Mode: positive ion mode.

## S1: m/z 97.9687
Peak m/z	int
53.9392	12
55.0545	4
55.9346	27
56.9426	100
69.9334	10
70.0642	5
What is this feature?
Likely inorganic or metal-containing ion. Estimated probability 0.80.

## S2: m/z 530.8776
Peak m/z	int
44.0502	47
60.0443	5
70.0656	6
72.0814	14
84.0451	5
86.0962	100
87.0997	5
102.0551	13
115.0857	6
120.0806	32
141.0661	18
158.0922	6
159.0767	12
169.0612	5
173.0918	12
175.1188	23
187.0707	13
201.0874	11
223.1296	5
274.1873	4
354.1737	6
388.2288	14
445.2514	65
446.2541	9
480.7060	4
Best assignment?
Low-mass fragments fit 173.0918 C7H13N2O3+, 158.0922 C6H12N3O2+, 120.0806 C8H10N+, 102.0551 C4H8NO2+, 86.0962 C5H12N+, 60.0443 C2H6NO+.

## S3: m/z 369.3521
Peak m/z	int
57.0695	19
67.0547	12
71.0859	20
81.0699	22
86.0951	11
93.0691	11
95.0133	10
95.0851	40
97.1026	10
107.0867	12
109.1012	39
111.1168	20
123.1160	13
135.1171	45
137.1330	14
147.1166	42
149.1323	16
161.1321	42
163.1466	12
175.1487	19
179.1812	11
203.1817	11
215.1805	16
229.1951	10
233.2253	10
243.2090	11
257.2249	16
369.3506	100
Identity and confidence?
Low-mass fragments fit 161.1321 C12H17+, 149.1323 C11H17+, 147.1166 C11H15+, 111.1168 C8H15+, 109.1012 C8H13+, 95.0851 C7H11+, 81.0699 C6H9+, 57.0695 C4H9+.

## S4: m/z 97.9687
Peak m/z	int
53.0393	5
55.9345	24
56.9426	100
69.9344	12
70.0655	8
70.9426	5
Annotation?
Likely inorganic or metal-containing ion. Estimated probability 0.80.

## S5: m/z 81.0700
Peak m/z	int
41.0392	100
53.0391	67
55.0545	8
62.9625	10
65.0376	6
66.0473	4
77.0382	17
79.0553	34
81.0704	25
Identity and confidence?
Tentative composition C6H9+. Estimated probability 0.73.
Peak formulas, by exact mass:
- 41.0392 C3H5+ loss of C3H4
- 53.0391 C4H5+ loss of C2H4
- 55.0545 C4H7+ loss of C2H2
- 65.0376 C5H5+ loss of CH4
- 81.0704 C6H9+ precursor

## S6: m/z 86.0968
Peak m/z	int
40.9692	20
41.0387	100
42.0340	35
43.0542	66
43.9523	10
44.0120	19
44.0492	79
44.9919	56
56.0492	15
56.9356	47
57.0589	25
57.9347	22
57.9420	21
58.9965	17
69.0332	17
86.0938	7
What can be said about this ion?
Neutral losses: C3H6 to 44.0492, C2H7N to 41.0387. Low-mass fragments fit 56.0492 C3H6N+, 44.0492 C2H6N+, 43.0542 C3H7+, 42.0340 C2H4N+, 41.0387 C3H5+. Ranked ion formulas (unconfirmed): C5H12N+ (score 0.46, explains 40%).

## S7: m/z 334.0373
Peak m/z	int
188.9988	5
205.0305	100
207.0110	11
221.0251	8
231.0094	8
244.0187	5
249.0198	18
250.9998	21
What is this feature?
Likely iron adduct ion: FeC14H16NO5+. Estimated probability 0.60.

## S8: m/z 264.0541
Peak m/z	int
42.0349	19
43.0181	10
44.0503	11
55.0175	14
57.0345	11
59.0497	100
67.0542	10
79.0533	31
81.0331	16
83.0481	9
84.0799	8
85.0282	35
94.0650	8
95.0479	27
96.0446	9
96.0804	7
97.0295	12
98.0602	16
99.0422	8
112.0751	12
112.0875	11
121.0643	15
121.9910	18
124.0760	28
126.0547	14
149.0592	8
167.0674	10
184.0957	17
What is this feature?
Tentative composition C9H14NO6S+. Estimated probability 0.56.
Chance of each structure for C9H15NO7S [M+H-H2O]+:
- CC1(C)OC2C3OC3COC2(COS(N)(=O)=O)O1: 30%
- something else: 70%
Peak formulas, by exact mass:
- 43.0181 C2H3O+
- 44.0503 C2H6N+
- 55.0175 C3H3O+
- 59.0497 C3H7O+
- 67.0542 C5H7+
- 79.0533 C6H7+
- 81.0331 C5H5O+
- 83.0481 C5H7O+
- 84.0799 C5H10N+
- 85.0282 C4H5O2+
- 94.0650 C6H8N+
- 96.0446 C5H6NO+
- 96.0804 C6H10N+
- 98.0602 C5H8NO+
- 112.0751 C6H10NO+
- 121.0643 C8H9O+
- 121.9910 C2H4NO3S+
- 124.0760 C7H10NO+
- 126.0547 C6H8NO2+
- 184.0957 C9H14NO3+ loss of SO3

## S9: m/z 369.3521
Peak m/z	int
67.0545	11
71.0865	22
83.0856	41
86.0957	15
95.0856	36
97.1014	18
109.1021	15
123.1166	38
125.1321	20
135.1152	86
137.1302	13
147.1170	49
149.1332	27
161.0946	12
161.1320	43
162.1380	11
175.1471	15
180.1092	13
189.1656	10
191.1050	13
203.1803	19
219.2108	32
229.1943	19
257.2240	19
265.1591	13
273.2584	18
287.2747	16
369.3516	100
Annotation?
Low-mass fragments fit 161.1320 C12H17+, 147.1170 C11H15+, 125.1321 C9H17+, 123.1166 C9H15+, 97.1014 C7H13+, 95.0856 C7H11+, 83.0856 C6H11+, 67.0545 C5H7+.

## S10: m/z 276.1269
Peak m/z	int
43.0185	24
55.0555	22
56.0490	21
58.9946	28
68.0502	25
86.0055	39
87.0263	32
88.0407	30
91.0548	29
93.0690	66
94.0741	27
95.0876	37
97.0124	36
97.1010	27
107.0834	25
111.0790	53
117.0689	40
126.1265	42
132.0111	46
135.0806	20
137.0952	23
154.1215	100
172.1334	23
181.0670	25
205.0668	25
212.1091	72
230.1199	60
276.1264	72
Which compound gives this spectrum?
Tentatively 2-(7-carboxyheptyl)-1,3-thiazolidine-4-carboxylic acid, O=C(O)CCCCCCCC1NC(C(=O)O)CS1 (C12H21NO4S, [M+H]+). This scan alone may not settle the call. Estimated probability 0.62.
Chance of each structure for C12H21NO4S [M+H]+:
- 2-(7-carboxyheptyl)-1,3-thiazolidine-4-carboxylic acid, O=C(O)CCCCCCCC1NC(C(=O)O)CS1: 62%
- something else: 38%
Peak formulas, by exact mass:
- 43.0185 C2H3O+
- 56.0490 C3H6N+
- 58.9946 C2H3S+
- 68.0502 C4H6N+
- 86.0055 C3H4NS+
- 87.0263 C4H7S+
- 91.0548 C7H7+
- 93.0690 C7H9+
- 97.1010 C7H13+
- 117.0689 C9H9+
- 132.0111 C4H6NO2S+
- 135.0806 C9H11O+
- 137.0952 C9H13O+
- 154.1215 C9H16NO+
- 172.1334 C9H18NO2+
- 181.0670 C10H13OS+ loss of C2H9NO3
- 212.1091 C11H18NOS+ loss of CH2O2 + H2O
- 230.1199 C11H20NO2S+ loss of CH2O2
- 276.1264 C12H22NO4S+ precursor

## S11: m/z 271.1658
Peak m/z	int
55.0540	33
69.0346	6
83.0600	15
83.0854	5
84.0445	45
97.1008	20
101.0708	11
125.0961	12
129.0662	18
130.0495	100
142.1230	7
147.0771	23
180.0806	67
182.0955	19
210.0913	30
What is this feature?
Likely the lipid FA 8:1 amide of glutamine (C13H22N2O4, [M+H]+). Estimated probability 0.76.
Peak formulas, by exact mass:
- 55.0540 C4H7+
- 83.0600 C4H7N2+
- 83.0854 C6H11+
- 84.0445 C4H6NO+
- 97.1008 C7H13+
- 101.0708 C4H9N2O+
- 125.0961 C8H13O+
- 129.0662 C5H9N2O2+
- 130.0495 C5H8NO3+
- 142.1230 C8H16NO+
- 147.0771 C5H11N2O3+
- 182.0955 C13H12N+ loss of H11NO4

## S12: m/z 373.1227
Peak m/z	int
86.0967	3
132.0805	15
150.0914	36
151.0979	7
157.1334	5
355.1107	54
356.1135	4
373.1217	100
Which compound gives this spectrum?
Likely Hydroxypioglitazone, CC(O)c1ccc(CCOc2ccc(CC3SC(=O)NC3=O)cc2)nc1 (C19H20N2O4S, [M+H]+). Estimated probability 0.84.
Chance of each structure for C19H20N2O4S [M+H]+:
- Hydroxypioglitazone, CC(O)c1ccc(CCOc2ccc(CC3SC(=O)NC3=O)cc2)nc1: 84%
- CCc1ccc(C(O)COc2ccc(CC3SC(=O)NC3=O)cc2)nc1: 6%
- something else: 10%
Peak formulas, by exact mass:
- 86.0967 C5H12N+
- 132.0805 C9H10N+
- 150.0914 C9H12NO+ (*CCc1ccc(C(C)O)cn1)
- 151.0979 C9H13NO+•
- 355.1107 C19H19N2O3S+ loss of H2O
- 373.1217 C19H21N2O4S+ precursor

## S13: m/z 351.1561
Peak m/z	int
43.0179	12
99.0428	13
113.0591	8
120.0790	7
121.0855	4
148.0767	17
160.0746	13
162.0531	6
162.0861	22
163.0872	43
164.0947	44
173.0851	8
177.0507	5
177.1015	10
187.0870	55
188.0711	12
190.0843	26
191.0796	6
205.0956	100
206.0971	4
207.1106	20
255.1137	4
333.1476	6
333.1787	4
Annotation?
Neutral losses: C8H13NO5 to 148.0767. Low-mass fragments fit 113.0591 C6H9O2+, 43.0179 C2H3O+.

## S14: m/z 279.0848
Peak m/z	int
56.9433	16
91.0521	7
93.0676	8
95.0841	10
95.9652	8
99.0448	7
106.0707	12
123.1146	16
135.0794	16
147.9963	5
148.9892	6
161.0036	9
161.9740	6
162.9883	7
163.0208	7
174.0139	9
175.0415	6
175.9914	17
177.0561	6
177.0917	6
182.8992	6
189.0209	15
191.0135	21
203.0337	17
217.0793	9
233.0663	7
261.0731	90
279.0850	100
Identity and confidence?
Neutral losses: H2O to 261.0731. Ranked ion formulas (unconfirmed): C12H16NaO6+ (score 0.21, explains 35%).

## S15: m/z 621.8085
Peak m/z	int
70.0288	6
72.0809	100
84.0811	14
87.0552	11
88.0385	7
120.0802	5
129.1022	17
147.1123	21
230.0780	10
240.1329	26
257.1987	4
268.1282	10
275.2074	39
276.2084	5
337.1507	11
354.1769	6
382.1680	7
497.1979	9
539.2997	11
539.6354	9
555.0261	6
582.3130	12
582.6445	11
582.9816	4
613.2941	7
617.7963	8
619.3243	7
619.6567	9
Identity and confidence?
Low-mass fragments fit 147.1123 C6H15N2O2+, 129.1022 C6H13N2O+, 120.0802 C8H10N+, 87.0552 C3H7N2O+, 84.0811 C5H10N+, 72.0809 C4H10N+, 70.0288 C3H4NO+.

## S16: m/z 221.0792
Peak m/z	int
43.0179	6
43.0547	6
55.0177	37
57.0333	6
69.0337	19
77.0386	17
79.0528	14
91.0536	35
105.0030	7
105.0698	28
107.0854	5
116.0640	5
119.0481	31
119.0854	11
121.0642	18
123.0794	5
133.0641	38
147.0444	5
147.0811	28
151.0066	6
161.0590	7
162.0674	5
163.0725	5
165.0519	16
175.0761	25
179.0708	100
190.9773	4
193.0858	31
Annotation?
C12H13O4+; most likely C12H12O4 as [M+H]+. No structure assigned. Estimated probability 0.72.
Peak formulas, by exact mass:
- 43.0179 C2H3O+
- 43.0547 C3H7+
- 55.0177 C3H3O+
- 57.0333 C3H5O+
- 69.0337 C4H5O+
- 77.0386 C6H5+
- 91.0536 C7H7+
- 105.0698 C8H9+
- 107.0854 C8H11+
- 119.0481 C8H7O+
- 119.0854 C9H11+
- 121.0642 C8H9O+
- 123.0794 C8H11O+ loss of C4H2O3
- 133.0641 C9H9O+ loss of C3H4O3
- 147.0444 C9H7O2+ loss of C3H6O2
- 147.0811 C10H11O+ loss of C2H2O3
- 161.0590 C10H9O2+ loss of C2H4O2
- 175.0761 C11H11O2+ loss of CH2O2
- 179.0708 C10H11O3+ loss of C2H2O
- 193.0858 C11H13O3+ loss of CO

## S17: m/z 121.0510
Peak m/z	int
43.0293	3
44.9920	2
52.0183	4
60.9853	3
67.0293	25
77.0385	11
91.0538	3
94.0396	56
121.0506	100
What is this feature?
Likely Purine, c1ncc2nc[nH]c2n1 (C5H4N4, [M+H]+). Estimated probability 0.84.
Chance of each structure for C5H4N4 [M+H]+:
- Purine, c1ncc2nc[nH]c2n1: 84%
- something else: 16%
Peak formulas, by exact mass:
- 52.0183 C3H2N+ loss of C2H3N3
- 67.0293 C3H3N2+ loss of C2H2N2
- 94.0396 C4H4N3+ loss of HCN
- 121.0506 C5H5N4+ precursor

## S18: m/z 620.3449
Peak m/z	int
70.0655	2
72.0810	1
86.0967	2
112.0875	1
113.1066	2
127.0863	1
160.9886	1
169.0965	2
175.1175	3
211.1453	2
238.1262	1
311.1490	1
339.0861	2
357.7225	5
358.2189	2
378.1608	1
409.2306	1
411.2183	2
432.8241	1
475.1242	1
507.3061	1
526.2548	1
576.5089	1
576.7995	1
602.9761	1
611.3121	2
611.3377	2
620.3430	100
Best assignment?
Low-mass fragments fit 169.0965 C8H13N2O2+, 127.0863 C6H11N2O+, 86.0967 C5H12N+, 72.0810 C4H10N+.

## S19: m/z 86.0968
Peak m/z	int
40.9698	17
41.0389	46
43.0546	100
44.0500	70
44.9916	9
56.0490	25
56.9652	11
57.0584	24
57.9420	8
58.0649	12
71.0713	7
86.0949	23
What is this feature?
C5H12N+; most likely C5H11N as [M+H]+. No structure assigned. Estimated probability 0.85.
Chance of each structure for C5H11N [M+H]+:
- 1-propylaziridine, CCCN1CC1: 5%
- 3-methylbutan-1-imine, CC(C)CC=N: 5%
- pentan-2-imine, CCCC(C)=N: 4%
- something else: 86%
Peak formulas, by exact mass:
- 41.0389 C3H5+ loss of C2H7N
- 43.0546 C3H7+ loss of C2H5N
- 44.0500 C2H6N+ loss of C3H6
- 56.0490 C3H6N+ loss of C2H6
- 58.0649 C3H8N+ loss of C2H4

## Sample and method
Sample origin: Homo sapiens
Instrument: 6545 Q-TOF LC/MS
Run details: dose: 15 uL injection
Project: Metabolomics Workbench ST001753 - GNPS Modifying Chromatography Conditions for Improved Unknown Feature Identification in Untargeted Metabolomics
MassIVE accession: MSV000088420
